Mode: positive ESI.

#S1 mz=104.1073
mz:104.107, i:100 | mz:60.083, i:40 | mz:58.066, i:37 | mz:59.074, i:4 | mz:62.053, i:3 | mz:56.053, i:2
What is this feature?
Mass differences fit C2H6O to 58.066. Ion formula C5H14NO+; adduct and structure open. This scan alone may not settle the call. Estimated probability 0.98. RT 2.5 min.

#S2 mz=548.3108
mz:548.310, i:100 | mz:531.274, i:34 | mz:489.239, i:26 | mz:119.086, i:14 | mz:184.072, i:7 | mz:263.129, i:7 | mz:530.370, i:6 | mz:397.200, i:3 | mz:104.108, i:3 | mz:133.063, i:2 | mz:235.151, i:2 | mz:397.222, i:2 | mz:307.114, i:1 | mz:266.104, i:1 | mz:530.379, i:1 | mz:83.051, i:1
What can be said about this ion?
Mass differences fit C3H9N to 489.239. Small ions: 119.086 C9H11+, 104.108 C5H14NO+. RT 2.2 min.

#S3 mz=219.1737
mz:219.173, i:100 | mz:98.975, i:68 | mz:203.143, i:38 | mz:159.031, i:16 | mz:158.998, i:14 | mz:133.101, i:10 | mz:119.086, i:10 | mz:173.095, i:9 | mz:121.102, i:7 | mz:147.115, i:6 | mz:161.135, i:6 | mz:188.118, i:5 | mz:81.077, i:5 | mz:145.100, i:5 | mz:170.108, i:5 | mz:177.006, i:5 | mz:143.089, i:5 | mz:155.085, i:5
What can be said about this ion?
Small ions: 121.102 C9H13+, 119.086 C9H11+. RT 2.5 min.

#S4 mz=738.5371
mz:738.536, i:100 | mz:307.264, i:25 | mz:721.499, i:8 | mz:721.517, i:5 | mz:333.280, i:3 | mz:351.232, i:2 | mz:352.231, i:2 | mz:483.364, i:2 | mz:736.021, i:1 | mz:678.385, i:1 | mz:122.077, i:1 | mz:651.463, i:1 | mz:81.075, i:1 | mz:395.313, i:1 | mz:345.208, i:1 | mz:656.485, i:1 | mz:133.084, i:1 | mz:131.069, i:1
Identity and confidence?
Likely CCCCCC=CCC=CCCCCCCCC(=O)OCCOCCOCCOCCOCCOCCOCCOCCOCCOCCO or a close isomer (C38H72O12, [M+NH4]+). Estimated probability 0.70. RT 2.3 min.

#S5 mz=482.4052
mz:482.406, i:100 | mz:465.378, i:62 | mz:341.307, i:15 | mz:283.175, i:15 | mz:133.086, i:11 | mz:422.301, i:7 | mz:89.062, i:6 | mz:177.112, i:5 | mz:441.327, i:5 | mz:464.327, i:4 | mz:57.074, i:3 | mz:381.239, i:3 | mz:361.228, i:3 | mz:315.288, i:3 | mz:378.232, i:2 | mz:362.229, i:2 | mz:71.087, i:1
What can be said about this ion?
Mass differences fit NH3 to 465.378. Tentative composition C25H56NO7+. This spectrum alone may not be enough to confirm it. Estimated probability 0.65. RT 2.2 min.
Chance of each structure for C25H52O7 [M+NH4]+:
- CCCCCCCCCCCCCOCCOCCOCCOCCOCCOCCO: 0.13
- CCCCCCCCCCCC(C)OCCOCCOCCOCCOCCOCCO (in silico): 0.04
- not listed: 0.83

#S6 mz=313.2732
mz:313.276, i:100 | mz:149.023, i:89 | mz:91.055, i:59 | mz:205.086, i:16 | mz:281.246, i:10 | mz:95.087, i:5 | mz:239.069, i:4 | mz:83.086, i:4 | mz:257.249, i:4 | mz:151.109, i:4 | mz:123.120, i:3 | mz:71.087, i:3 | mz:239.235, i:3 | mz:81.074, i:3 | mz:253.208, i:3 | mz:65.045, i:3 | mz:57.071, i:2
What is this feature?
Mass differences fit CH4O to 281.246. Tentative composition C19H37O3+. This scan alone may not settle the call. RT 2.6 min.

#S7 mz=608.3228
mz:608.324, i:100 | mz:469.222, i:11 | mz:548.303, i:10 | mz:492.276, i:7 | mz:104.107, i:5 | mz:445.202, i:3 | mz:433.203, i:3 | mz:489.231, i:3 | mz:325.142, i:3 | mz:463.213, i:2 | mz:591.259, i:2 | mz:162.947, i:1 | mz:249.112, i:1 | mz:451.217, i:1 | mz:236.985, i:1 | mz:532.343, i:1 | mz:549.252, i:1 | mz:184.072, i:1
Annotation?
Mass differences fit C2H4O2 to 548.303. Small ions: 104.107 C5H14NO+. Commonly read as 104.107 (choline), though other structures fit. Ranked ion formulas (unconfirmed): C35H46NO8+, score 0.22. RT 2.0 min.

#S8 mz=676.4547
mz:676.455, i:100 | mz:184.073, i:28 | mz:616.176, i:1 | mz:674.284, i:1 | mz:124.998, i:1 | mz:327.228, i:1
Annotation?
Ion C35H67NO9P+, likely [M+H]+ of C35H66NO9P; structure open. Class: Glycerophospholipids. Estimated probability 0.83. RT 2.4 min.

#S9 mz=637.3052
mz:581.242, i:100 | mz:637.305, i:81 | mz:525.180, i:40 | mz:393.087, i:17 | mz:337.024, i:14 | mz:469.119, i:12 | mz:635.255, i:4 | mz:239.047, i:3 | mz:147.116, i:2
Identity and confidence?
Mass differences fit C4H8 to 581.242. Tentative composition C33H51O8P2+. Another ion of the same compound would help confirm this. Estimated probability 0.66. RT 2.5 min.

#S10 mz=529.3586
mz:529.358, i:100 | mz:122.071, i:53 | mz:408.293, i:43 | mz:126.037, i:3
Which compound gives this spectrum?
Ion C30H49N4O2S+, likely [M]+ of C30H49N4O2S; structure open. Estimated probability 0.88. RT 2.3 min.
Chance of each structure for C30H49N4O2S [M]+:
- CCCCCCCCC=CCCCCCCCC(=O)OCCc1sc[n+](Cc2cnc(C)nc2N)c1C (in silico): 0.14
- not listed: 0.86

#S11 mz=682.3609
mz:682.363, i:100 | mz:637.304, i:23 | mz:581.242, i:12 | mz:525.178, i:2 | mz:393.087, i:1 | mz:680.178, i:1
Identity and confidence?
Mass differences fit C2H7N to 637.304. Ranked ion formulas (unconfirmed): C38H52NO10+, score 0.11. RT 2.5 min.

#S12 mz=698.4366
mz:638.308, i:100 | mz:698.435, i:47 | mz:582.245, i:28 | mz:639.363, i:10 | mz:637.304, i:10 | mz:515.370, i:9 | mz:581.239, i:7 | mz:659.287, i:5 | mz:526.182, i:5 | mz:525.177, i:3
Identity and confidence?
Tentative composition C35H66NNaO9P+. Another ion of the same compound would help confirm this. Some main peaks are unassigned, so the spectrum may be mixed. RT 2.5 min.

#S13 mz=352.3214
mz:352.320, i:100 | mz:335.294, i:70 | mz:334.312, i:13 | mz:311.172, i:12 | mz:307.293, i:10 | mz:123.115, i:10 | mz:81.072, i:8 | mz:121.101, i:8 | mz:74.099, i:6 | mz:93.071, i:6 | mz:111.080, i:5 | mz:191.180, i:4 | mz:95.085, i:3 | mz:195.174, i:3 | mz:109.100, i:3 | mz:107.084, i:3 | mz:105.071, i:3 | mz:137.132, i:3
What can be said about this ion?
Mass differences fit NH3 to 335.294, H2O to 334.312. Ion C22H42NO2+, likely [M+H]+ of C22H41NO2; structure open. Estimated probability 0.82. RT 2.2 min.

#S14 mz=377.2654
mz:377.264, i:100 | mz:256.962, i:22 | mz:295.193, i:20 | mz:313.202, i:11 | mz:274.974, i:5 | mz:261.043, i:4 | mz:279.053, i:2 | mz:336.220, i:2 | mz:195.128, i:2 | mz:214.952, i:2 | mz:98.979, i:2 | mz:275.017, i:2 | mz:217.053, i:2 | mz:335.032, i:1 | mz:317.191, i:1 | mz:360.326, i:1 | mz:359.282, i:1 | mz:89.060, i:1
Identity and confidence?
Ion formula C21H38NaO4+; adduct and structure open. Another ion of the same compound would help confirm this. RT 2.3 min.

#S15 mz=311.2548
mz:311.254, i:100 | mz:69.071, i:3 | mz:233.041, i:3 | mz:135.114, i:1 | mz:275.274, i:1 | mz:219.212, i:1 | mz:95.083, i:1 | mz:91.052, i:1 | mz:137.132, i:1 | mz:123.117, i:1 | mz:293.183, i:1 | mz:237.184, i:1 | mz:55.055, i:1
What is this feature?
Small ions: 69.071 C5H9+, 55.055 C4H7+. RT 2.4 min.

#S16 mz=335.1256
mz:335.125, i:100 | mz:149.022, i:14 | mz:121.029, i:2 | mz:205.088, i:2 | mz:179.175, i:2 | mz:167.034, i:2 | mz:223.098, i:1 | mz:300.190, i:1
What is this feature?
Likely Benzyl butyl phthalate, CCCCOC(=O)c1ccccc1C(=O)OCc1ccccc1 or a close isomer (C19H20O4, [M+Na]+). Class: Benzene and substituted derivatives. Another ion of the same compound would help confirm this. Estimated probability 0.81. RT 2.5 min.

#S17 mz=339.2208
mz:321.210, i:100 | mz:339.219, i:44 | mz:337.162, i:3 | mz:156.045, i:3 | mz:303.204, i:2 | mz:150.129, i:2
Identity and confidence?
Mass differences fit H2O to 321.210. Ranked ion formulas (unconfirmed): C15H36N2O2PS+, score 0.34; C17H31N4OS+, score 0.11. RT 2.4 min.

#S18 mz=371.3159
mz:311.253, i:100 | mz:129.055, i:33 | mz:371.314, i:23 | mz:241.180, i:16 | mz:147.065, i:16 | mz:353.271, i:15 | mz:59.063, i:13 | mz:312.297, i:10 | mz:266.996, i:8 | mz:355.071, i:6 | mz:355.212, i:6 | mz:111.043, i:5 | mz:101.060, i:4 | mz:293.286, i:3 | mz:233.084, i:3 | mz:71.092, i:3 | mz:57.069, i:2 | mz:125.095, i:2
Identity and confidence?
Ion formula C22H43O4+; adduct and structure open. RT 2.4 min.

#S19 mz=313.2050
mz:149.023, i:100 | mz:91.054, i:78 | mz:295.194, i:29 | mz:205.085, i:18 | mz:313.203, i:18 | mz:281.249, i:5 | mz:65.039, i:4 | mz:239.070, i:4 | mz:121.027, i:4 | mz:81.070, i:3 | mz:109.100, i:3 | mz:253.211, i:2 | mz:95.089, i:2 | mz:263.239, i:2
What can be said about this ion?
Mass differences fit H2O to 295.194. Small ions: 91.054 C7H7+. Commonly read as 91.054 (benzyl or tropylium), though other structures fit. RT 2.3 min.

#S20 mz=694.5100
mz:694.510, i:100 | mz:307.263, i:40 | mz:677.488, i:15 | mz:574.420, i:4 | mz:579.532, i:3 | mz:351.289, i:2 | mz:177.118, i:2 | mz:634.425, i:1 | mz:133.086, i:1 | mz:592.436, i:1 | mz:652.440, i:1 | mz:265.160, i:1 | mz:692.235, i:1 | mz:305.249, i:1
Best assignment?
Tentative composition C36H72NO11+. Estimated probability 0.65. RT 2.3 min.
Chance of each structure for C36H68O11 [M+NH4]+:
- CCCCCC=CCC=CCCCCCCCC(=O)OCCOCCOCCOCCOCCOCCOCCOCCOCCO (in silico): 0.20
- not listed: 0.80

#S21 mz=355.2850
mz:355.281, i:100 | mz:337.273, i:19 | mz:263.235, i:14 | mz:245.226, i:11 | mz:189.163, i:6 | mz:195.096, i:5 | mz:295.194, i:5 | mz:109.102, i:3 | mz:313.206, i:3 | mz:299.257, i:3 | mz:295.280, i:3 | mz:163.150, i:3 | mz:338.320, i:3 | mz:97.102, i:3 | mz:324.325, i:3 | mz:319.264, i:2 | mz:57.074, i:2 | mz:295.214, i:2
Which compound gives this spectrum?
Mass differences fit H2O to 337.273, 2 H2O to 319.264. Ion C21H39O4+, likely [M+H]+ of C21H38O4; structure open. Estimated probability 0.96. RT 2.4 min.

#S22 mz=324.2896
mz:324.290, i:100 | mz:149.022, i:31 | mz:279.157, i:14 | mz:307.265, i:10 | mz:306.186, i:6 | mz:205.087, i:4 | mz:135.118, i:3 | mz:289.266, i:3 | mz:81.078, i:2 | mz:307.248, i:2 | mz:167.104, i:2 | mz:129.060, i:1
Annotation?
Tentative composition C20H38NO2+. This spectrum alone may not be enough to confirm it. RT 2.4 min.

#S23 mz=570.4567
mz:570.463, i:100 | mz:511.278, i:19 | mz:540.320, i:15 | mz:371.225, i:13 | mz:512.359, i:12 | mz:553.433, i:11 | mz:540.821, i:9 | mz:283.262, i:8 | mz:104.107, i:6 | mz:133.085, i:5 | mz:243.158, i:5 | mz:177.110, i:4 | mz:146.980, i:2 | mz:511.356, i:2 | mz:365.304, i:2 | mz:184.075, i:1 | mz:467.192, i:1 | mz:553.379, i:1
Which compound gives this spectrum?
Tentative composition C29H64NO9+. RT 2.0 min.

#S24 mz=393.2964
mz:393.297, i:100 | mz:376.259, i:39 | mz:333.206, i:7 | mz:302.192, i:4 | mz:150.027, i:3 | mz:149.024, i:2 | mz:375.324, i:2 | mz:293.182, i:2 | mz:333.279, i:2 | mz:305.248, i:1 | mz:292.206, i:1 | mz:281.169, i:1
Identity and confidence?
Tentative composition C22H42NaO4+. Another ion of the same compound would help confirm this. RT 2.3 min.

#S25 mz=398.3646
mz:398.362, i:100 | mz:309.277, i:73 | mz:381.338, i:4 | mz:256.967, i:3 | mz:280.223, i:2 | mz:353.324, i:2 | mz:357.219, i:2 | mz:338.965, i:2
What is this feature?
Ion formula C24H48NO3+; adduct and structure open. This scan alone may not settle the call. Estimated probability 0.92. RT 2.3 min.
Chance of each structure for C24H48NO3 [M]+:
- CCCCCCCCC=CCCCCCCCC(=O)OCC[N+](C)(C)CCO: 0.12
- not listed: 0.88

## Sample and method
Run type: pooled QC
Method: QTOF positive mode
Title: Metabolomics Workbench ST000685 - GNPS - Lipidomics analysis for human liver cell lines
Tags: Metabolomics Workbench, ST000685, MS analysis
